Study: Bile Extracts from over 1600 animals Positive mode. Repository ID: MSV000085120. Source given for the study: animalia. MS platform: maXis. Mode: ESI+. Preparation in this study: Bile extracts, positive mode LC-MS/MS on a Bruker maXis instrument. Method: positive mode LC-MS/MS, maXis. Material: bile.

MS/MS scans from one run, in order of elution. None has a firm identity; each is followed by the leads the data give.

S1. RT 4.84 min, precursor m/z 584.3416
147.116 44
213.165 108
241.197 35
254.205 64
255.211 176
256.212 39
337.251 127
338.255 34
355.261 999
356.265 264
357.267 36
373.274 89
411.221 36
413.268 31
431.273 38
C30H50NO10+; most likely C30H46O10 as [M+NH4]+. No structure assigned. Class: Steroids and steroid derivatives.
Assigned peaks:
- 147.116 C11H15+
- 213.165 C16H21+
- 255.211 C19H27+
- 355.261 C24H35O2+
- 373.274 C24H37O3+

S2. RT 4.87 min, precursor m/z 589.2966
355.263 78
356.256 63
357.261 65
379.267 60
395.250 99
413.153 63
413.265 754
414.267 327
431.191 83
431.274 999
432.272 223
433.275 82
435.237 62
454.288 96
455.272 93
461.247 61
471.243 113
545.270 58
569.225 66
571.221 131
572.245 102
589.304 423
C30H46NaO10+; most likely C30H46O10 as [M+Na]+. No structure assigned. Class: Steroids and steroid derivatives. Another ion of the same compound would help confirm this.
Assigned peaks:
- 355.263 C24H35O2+
- 357.261 C18H38NaO5+
- 379.267 C19H39O7+
- 413.265 C24H38NaO4+
- 431.274 C24H40NaO5+
- 545.270 C28H42NaO9+ (C2H4O lost)
- 589.304 C30H46NaO10+ precursor

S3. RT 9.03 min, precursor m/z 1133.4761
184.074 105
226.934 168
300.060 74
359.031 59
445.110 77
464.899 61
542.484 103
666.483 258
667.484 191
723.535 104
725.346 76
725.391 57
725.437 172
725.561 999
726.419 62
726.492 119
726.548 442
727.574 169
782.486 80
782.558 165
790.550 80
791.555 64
Tentative composition C56H77O24+.
Assigned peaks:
- 184.074 C9H12O4+•
- 359.031 C6H15O17+
- 445.110 C29H17O5+
- 667.484 C49H63O+
- 723.535 C49H71O4+
- 725.346 C29H57O20+

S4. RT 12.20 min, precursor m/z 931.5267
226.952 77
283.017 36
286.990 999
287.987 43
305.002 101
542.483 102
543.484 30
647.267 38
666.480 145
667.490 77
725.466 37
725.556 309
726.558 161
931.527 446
Tentatively the lipid PI 40:7 (C49H81O13P, [M+Na]+). A better scan would help confirm this.
